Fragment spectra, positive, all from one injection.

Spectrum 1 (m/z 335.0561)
{"peaks": [[118.065, 143, "C8H8N+"], [130.065, 128, "C9H8N+"], [148.076, 49, "C9H10NO+"], [158.974, 62], [172.076, 64, "C11H10NO+"], [178.042, 123, "C10H9ClN+"], [190.086, 111, "C11H12NO2+"], [245.025, 140, "C10H11Cl2N2O+ (loss of C3H6O3)"], [257.024, 284, "C11H11Cl2N2O+ (loss of C2H6O3)"], [257.081, 70], [269.024, 83, "C12H11Cl2N2O+ (loss of CH6O3)"], [270.042, 418], [271.044, 97], [281.025, 51, "C13H11Cl2N2O+ (loss of 3 H2O)"], [287.035, 999, "C12H13Cl2N2O2+ (loss of CH4O2)"], [288.054, 450], [289.056, 98], [293.058, 608, "C12H17Cl2NO3+•"], [294.063, 137], [299.035, 949, "C13H13Cl2N2O2+ (loss of 2 H2O)"], [300.038, 85], [311.069, 157]]}
ID: C13H17Cl2N2O4+; most likely C13H16Cl2N2O4 as [M+H]+. No structure assigned. Class: Benzene and substituted derivatives. (p = 0.88). Eluted at 1.5 min.
Structure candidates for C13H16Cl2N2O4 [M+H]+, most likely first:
CC(=O)Nc1ccc(C(O)C(CO)NC(=O)C(Cl)Cl)cc1 (0.50)
other (0.50)

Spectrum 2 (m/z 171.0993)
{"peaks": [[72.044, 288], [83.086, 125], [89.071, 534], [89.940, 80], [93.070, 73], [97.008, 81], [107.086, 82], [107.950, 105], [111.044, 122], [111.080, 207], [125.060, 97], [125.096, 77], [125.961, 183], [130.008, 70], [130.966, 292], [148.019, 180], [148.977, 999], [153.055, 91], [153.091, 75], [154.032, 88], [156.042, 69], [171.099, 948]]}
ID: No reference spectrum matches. Formula: undetermined. Low-mass fragments fit 125.060 C7H9O2+, 111.044 C6H7O2+. Eluted at 1.5 min.

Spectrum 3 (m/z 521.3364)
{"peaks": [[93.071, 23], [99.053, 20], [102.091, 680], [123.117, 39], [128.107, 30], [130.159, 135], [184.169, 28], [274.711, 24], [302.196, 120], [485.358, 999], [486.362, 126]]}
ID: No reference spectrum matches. Formula: undetermined. Low-mass fragments fit 130.159 C8H20N+, 102.091 C5H12NO+. Eluted at 1.5 min.

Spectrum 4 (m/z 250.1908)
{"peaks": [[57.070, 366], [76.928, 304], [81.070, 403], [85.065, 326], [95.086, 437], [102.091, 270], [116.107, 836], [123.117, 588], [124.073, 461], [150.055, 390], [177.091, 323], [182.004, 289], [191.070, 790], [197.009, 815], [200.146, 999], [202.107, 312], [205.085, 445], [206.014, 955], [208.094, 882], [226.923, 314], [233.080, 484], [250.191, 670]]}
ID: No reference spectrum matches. Formula: undetermined. Low-mass fragments fit 116.107 C6H14NO+, 102.091 C5H12NO+, 95.086 C7H11+, 85.065 C5H9O+, 81.070 C6H9+, 57.070 C4H9+. Eluted at 1.4 min.

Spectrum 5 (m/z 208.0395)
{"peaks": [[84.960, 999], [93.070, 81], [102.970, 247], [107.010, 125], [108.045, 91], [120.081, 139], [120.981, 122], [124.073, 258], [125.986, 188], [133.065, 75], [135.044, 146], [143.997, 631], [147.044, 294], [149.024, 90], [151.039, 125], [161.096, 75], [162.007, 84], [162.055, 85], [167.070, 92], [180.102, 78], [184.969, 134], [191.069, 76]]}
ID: Reads as inorganic or metal-containing ion. This scan alone may not settle the call. (p = 0.78). Eluted at 1.5 min.

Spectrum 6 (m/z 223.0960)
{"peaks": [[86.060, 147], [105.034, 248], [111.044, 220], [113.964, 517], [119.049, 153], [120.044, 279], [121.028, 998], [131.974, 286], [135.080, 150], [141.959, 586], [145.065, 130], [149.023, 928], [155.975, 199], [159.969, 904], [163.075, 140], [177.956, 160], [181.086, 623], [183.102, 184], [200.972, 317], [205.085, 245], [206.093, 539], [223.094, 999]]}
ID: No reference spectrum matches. Formula: undetermined. Neutral losses: H2O to 205.085, C2H2O to 181.086, C2H4O2 to 163.075. Low-mass fragments fit 135.080 C9H11O+, 111.044 C6H7O2+, 86.060 C4H8NO+. Eluted at 1.5 min.

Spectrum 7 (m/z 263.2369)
{"peaks": [[57.070, 116, "C4H9+"], [67.054, 259, "C5H7+"], [81.070, 475, "C6H9+"], [93.070, 137, "C7H9+"], [95.086, 493, "C7H11+"], [107.086, 112, "C8H11+"], [109.101, 374, "C8H13+"], [119.086, 114, "C9H11+"], [121.101, 145], [123.117, 166], [133.102, 161], [135.117, 133], [147.117, 175], [149.133, 130, "C11H17+"], [161.133, 143, "C12H17+"], [163.148, 106, "C12H19+"], [165.164, 106, "C12H21+ (loss of C6H10O)"], [175.148, 109, "C13H19+ (loss of C5H12O)"], [217.086, 165], [245.079, 252], [245.227, 562, "C18H29+ (loss of H2O)"], [263.237, 999, "C18H31O+ precursor"]]}
ID: The ion is C18H31O+. Class: Fatty Acyls. (p = 1.00). Eluted at 1.4 min.

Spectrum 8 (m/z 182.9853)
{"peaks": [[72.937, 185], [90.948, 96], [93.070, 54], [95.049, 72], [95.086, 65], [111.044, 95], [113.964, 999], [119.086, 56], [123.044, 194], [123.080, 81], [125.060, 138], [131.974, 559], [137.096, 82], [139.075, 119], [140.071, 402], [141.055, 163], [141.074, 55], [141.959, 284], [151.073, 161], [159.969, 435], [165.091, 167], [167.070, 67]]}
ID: Reads as iron adduct ion (FeC5H7N2O2+). This scan alone may not settle the call. (p = 0.92). Eluted at 1.5 min.

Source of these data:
Organism: Alternaria
Instrument: Q Exactive
Method: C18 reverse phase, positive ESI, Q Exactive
Time: 3 weeks
Material: fungal culture extract
Extract: ethyl acetate
Study: Chemical and Genetic Fungal Diversity
Keywords: LCMS, ALTERNARIA
